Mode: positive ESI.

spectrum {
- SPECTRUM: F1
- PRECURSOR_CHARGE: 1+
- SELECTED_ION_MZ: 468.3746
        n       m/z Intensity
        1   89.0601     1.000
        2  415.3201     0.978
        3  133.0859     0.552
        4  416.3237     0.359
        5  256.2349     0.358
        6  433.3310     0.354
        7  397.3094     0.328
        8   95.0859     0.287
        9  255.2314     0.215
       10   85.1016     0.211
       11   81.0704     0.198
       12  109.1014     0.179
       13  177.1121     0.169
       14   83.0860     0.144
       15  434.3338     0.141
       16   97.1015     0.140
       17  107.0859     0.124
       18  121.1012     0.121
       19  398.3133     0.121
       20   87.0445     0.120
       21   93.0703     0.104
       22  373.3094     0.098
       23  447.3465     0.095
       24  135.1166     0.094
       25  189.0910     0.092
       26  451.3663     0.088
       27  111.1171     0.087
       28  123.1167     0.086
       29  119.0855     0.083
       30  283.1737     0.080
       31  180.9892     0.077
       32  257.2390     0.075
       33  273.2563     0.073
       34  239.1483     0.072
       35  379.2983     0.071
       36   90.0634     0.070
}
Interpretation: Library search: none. Formula: undetermined. Low-mass fragments fit 135.1166 C10H15+, 133.0859 C6H13O3+, 123.1167 C9H15+, 121.1012 C9H13+, 119.0855 C9H11+, 111.1171 C8H15+, 109.1014 C8H13+, 107.0859 C8H11+, 97.1015 C7H13+, 95.0859 C7H11+, 93.0703 C7H9+, 89.0601 C4H9O2+, 87.0445 C4H7O2+, 85.1016 C6H13+, 83.0860 C6H11+, 81.0704 C6H9+. It comes off at 5.7 min.

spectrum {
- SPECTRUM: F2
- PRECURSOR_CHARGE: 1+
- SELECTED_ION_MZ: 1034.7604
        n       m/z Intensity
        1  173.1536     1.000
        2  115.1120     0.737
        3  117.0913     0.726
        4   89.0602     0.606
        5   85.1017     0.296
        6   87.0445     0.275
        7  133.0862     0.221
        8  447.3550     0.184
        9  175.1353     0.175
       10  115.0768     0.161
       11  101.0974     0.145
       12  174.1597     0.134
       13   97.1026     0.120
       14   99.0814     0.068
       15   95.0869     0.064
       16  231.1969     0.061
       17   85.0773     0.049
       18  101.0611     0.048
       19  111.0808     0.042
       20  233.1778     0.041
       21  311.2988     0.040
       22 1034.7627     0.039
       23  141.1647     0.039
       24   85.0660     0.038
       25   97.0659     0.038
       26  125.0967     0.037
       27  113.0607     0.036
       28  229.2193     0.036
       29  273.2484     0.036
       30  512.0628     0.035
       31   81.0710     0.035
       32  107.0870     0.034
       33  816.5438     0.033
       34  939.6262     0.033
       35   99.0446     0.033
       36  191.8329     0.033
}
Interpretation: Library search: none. Formula: undetermined. Low-mass fragments fit 173.1536 C10H21O2+, 133.0862 C6H13O3+, 117.0913 C6H13O2+, 115.1120 C7H15O+, 89.0602 C4H9O2+, 87.0445 C4H7O2+, 85.1017 C6H13+. It comes off at 6.2 min.

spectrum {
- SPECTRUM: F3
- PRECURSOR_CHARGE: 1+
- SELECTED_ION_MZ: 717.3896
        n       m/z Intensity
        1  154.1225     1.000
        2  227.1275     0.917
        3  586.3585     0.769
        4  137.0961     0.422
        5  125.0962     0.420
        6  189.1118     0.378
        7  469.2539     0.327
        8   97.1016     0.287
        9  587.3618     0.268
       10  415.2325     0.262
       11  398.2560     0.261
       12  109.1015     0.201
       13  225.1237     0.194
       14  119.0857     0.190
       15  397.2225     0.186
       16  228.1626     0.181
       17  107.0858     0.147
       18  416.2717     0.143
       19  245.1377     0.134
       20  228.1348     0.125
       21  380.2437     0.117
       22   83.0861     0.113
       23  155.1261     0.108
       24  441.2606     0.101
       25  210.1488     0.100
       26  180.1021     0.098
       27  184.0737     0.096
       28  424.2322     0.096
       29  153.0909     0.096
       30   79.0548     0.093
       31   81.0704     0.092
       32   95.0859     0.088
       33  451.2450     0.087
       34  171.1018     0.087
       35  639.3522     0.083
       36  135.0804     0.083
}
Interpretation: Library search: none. Formula: undetermined. Low-mass fragments fit 171.1018 C9H15O3+, 154.1225 C9H16NO+, 137.0961 C9H13O+, 135.0804 C9H11O+, 119.0857 C9H11+, 109.1015 C8H13+, 107.0858 C8H11+, 97.1016 C7H13+, 95.0859 C7H11+, 83.0861 C6H11+, 81.0704 C6H9+, 79.0548 C6H7+. It comes off at 4.4 min.

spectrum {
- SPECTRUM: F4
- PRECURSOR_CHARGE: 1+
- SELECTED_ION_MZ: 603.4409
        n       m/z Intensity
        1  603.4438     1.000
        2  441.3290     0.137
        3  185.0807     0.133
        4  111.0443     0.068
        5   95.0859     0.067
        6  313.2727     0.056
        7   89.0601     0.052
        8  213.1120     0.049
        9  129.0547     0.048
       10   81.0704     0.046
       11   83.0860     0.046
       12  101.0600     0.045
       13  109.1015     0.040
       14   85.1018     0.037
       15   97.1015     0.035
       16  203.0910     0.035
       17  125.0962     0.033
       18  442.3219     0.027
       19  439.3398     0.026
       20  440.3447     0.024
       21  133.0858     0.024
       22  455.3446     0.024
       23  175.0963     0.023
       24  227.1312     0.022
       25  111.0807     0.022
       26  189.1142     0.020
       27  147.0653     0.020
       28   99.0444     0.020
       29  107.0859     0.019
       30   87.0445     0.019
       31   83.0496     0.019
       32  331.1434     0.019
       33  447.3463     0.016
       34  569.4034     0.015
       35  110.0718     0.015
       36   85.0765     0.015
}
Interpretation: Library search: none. Formula: undetermined. Low-mass fragments fit 133.0858 C6H13O3+, 129.0547 C6H9O3+, 111.0807 C7H11O+, 111.0443 C6H7O2+, 109.1015 C8H13+, 107.0859 C8H11+, 101.0600 C5H9O2+, 99.0444 C5H7O2+, 97.1015 C7H13+, 95.0859 C7H11+, 89.0601 C4H9O2+, 87.0445 C4H7O2+, 85.1018 C6H13+, 85.0765 C4H9N2+, 83.0860 C6H11+, 83.0496 C5H7O+, 81.0704 C6H9+. It comes off at 5.9 min.

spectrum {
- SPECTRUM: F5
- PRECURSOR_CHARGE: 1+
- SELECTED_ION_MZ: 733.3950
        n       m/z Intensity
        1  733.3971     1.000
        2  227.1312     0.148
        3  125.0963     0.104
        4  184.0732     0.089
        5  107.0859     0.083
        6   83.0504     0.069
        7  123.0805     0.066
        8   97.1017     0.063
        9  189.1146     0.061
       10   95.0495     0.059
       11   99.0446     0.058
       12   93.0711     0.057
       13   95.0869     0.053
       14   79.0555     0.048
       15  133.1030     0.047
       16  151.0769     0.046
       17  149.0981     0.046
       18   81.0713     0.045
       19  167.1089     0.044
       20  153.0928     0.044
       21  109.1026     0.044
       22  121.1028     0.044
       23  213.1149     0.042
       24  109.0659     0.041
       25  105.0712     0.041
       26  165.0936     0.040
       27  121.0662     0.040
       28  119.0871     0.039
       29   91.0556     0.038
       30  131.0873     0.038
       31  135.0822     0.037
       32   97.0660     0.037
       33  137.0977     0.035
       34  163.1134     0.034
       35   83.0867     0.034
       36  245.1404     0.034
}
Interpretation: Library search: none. Formula: undetermined. Low-mass fragments fit 107.0859 C8H11+, 99.0446 C5H7O2+, 97.1017 C7H13+, 95.0495 C6H7O+. It comes off at 4.5 min.

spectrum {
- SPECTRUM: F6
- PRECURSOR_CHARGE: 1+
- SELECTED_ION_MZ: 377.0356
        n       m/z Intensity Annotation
        1  156.0443     1.000 C10H6NO+
        2  220.9906     0.654
        3  128.0495     0.294  C9H6N+
        4  222.9874     0.200
        5  377.0355     0.171 precursor
        6  360.0315     0.123
        7  174.0549     0.117 C10H8NO2+
        8  359.0246     0.113 C17H12ClN2O3S+
        9  157.0477     0.101
       10  267.0681     0.084 C16H12ClN2+
       11  221.9938     0.066
       12  361.0249     0.063
       13  146.0600     0.056 C9H8NO+
       14  279.0684     0.045 C17H12ClN2+
       15  295.0627     0.044 C17H12ClN2O+
       16  202.9800     0.043
       17  125.0961     0.039
       18  343.2113     0.039
       19  362.0295     0.038
}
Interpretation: Tentative composition C17H14ClN2O4S+. It comes off at 4.6 min.
Ranked candidates for C17H13ClN2O4S [M+H]+: Cc1cc(N=Nc2c(O)ccc3ccccc23)c(S(=O)(=O)O)cc1Cl, p=0.33; Cc1cc(S(=O)(=O)O)c(N=Nc2c(O)ccc3ccccc23)cc1Cl, p=0.12; Cc1c(Cl)cc(S(=O)(=O)O)cc1N=Nc1c(O)ccc2ccccc12, p=0.06; not listed, p=0.49

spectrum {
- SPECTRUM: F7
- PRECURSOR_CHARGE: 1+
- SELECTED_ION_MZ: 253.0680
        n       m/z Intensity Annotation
        1  103.0393     1.000 C4H7O3+
        2  253.0690     0.937 precursor
        3   89.0601     0.754 C4H9O2+
        4  133.0860     0.441 C6H13O3+
        5   87.0446     0.325 C4H7O2+
        6  131.0703     0.244 C6H11O3+
        7  121.0862     0.213
        8  207.1218     0.187
        9  193.0840     0.153
       10  150.0635     0.144
       11  213.9221     0.132
       12   95.0500     0.110  C6H7O+
       13  209.1399     0.104
       14  232.0285     0.104
       15  103.0761     0.090 C5H11O2+
       16  109.0656     0.080  C7H9O+
       17  214.0177     0.076
       18   95.0863     0.072  C7H11+
       19  237.1120     0.070
       20  147.0660     0.070 C6H11O4+
       21  151.0966     0.055
       22  188.0375     0.041
       23   83.0500     0.039
       24  209.1202     0.037
       25  123.0809     0.034
       26   99.0447     0.034
       27  231.0316     0.031
       28  149.0966     0.031
       29  135.0809     0.030
       30  125.0601     0.030
}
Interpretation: Likely formula C10H14O6 ([M+Na]+, ion C10H14NaO6+). It comes off at 1.2 min.

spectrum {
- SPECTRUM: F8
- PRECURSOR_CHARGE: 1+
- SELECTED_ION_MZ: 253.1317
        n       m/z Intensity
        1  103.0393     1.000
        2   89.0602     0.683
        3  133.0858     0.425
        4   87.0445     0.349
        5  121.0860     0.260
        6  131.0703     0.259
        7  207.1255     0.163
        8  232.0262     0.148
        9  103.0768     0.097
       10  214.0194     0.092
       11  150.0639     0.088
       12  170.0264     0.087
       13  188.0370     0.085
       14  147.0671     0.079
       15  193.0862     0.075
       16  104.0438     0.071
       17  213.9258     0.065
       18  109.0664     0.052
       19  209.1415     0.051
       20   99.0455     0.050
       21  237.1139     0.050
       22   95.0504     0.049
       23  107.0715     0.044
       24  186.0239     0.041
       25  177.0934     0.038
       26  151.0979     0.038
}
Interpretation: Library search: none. Formula: undetermined. Losses from the precursor: CH2O2 to 207.1255. Low-mass fragments fit 133.0858 C6H13O3+, 131.0703 C6H11O3+, 121.0860 C5H13O3+, 103.0393 C4H7O3+, 89.0602 C4H9O2+, 87.0445 C4H7O2+. It comes off at 1.1 min.

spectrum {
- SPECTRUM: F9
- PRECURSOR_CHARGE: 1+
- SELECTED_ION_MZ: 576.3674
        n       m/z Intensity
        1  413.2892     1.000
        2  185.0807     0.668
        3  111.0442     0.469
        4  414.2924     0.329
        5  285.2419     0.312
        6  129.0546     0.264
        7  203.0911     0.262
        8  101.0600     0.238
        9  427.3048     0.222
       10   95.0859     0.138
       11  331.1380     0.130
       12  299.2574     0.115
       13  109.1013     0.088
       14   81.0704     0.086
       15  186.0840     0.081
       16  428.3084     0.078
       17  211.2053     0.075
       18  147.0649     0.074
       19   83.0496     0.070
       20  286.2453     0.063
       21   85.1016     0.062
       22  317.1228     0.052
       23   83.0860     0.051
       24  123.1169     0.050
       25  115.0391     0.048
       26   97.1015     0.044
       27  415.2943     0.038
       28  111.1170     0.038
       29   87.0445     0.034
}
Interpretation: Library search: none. Formula: undetermined. Low-mass fragments fit 129.0546 C6H9O3+, 111.0442 C6H7O2+, 109.1013 C8H13+, 101.0600 C5H9O2+, 95.0859 C7H11+, 85.1016 C6H13+, 83.0860 C6H11+, 83.0496 C5H7O+, 81.0704 C6H9+. It comes off at 5.6 min.

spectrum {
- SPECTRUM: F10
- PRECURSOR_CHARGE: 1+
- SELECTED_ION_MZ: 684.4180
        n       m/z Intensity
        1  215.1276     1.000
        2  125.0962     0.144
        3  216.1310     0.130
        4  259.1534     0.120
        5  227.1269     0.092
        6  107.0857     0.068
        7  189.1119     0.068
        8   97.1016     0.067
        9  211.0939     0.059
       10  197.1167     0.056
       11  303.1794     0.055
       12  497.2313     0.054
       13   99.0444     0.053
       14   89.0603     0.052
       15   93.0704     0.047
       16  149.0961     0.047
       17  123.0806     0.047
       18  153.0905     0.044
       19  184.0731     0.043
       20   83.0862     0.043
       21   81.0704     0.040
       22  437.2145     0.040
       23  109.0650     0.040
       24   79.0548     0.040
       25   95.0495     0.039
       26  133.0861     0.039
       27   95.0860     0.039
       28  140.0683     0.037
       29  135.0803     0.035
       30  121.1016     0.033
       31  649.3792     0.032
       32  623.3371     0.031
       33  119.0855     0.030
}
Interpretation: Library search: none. Formula: undetermined. Low-mass fragments fit 107.0857 C8H11+, 99.0444 C5H7O2+, 97.1016 C7H13+, 89.0603 C4H9O2+. It comes off at 4.5 min.

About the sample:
Listed for the study as a whole: Homo sapiens, environmental samples
Acquired on: Orbitrap (Q-Exactive)
Preparation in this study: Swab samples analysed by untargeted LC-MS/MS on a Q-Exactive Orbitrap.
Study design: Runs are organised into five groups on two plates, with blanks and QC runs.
Run details: material: swab
